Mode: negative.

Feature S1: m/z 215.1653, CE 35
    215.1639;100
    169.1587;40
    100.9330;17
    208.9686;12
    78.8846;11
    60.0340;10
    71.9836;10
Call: The ion is C12H23O3-. Eluted at 10.1 min.

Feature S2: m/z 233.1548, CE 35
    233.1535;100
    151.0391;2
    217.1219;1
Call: Best ion formula, uncertain: C15H21O2-. Eluted at 10.1 min.

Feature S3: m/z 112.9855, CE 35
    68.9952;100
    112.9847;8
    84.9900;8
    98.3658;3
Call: [M-H]- of C2HF3O2, probably Trifluoroacetic acid, O=C(O)C(F)(F)F. Confidence 0.81. Eluted at 10.1 min.
Peak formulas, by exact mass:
112.9847 C2F3O2- (precursor)
84.9900 CF3O- (CO lost)
68.9952 CF3- (CO2 lost)
Candidates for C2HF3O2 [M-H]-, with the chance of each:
81% Trifluoroacetic acid, O=C(O)C(F)(F)F
19% something else

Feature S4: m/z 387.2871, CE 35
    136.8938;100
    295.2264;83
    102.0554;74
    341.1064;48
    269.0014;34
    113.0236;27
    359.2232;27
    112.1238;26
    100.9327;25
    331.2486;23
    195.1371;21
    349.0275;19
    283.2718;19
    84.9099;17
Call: Best ion formula, uncertain: C20H39N2O5-. A better scan would help confirm this. Eluted at 9.9 min.

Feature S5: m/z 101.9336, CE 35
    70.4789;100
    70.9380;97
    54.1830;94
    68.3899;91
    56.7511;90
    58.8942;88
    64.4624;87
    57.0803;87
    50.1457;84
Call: Reads as inorganic or metal-containing ion. A better scan would help confirm this. Confidence 0.78. Eluted at 10.1 min.

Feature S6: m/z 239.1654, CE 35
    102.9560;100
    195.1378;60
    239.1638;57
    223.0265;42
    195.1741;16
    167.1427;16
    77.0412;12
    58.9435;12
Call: Best ion formula, uncertain: C14H23O3-. Eluted at 10.1 min.

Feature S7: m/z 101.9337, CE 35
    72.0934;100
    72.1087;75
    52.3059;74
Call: Reads as inorganic or metal-containing ion. A better scan would help confirm this. Confidence 0.78. Eluted at 10.0 min.

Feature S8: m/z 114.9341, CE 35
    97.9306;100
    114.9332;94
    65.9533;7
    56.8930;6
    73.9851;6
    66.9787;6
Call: Reads as inorganic or metal-containing ion. Confidence 0.65. Eluted at 10.1 min.

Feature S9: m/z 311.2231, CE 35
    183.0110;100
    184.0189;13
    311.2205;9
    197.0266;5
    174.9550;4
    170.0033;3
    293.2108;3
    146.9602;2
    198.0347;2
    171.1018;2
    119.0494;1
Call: The ion is C18H31O4-. The spectrum may be mixed. Eluted at 10.1 min.

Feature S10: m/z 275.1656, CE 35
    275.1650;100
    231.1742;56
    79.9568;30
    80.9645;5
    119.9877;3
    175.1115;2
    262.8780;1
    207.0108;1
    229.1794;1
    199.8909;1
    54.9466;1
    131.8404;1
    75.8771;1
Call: Likely formula C17H24O3 ([M-H]-, ion C17H23O3-). A better scan would help confirm this. Confidence 0.93. Eluted at 10.1 min.
Peak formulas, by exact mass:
275.1650 C17H23O3- (precursor)
231.1742 C16H23O- (CO2 lost)
Candidates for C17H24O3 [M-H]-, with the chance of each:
41% 3,5-Di-tert-butyl-4-hydroxycinnamic acid, (E)-, CC(C)(C)c1cc(C=CC(=O)O)cc(C(C)(C)C)c1O
3% CC(C(=O)O)=C1C=C(C(C)(C)C)C(=O)C(C(C)(C)C)=C1
56% something else

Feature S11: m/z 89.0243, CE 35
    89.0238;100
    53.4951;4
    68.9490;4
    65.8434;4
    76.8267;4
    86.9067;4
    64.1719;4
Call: The ion is C3H5O3-. A better scan would help confirm this. Eluted at 10.0 min.

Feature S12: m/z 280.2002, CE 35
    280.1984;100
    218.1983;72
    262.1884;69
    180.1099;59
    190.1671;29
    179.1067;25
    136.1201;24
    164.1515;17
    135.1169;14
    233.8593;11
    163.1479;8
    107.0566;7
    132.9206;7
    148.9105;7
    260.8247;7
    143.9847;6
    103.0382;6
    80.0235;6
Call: The ion is C17H27O3-. The selected precursor is its M+1 isotope peak. Eluted at 10.1 min.

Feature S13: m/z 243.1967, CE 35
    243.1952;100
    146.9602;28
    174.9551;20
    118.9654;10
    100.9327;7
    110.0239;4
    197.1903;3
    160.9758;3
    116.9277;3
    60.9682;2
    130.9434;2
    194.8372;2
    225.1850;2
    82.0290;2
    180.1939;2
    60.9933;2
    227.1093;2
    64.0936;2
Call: Best ion formula, uncertain: C14H27O3-. A better scan would help confirm this. Eluted at 10.0 min.

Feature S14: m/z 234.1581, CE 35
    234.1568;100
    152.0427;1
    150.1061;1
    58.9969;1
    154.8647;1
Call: Best ion formula, uncertain: C15H21O2-. The selected precursor is its M+1 isotope peak. Eluted at 10.1 min.

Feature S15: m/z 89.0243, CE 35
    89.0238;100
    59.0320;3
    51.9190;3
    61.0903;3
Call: Best ion formula, uncertain: C3H5O3-. A better scan would help confirm this. Eluted at 10.1 min.

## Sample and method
Sample origin: Homo sapiens
Acquired on: Thermo Fusion Tribrid Orbitrap
Preparation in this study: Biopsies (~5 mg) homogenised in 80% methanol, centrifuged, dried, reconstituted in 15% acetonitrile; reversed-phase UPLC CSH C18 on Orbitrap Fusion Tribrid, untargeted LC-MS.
Clinical group: non-IBD control
Material: colon biopsy
Treatment: none (non-IBD control)
This injection: factor: Control; sample source: Biopsy
Title: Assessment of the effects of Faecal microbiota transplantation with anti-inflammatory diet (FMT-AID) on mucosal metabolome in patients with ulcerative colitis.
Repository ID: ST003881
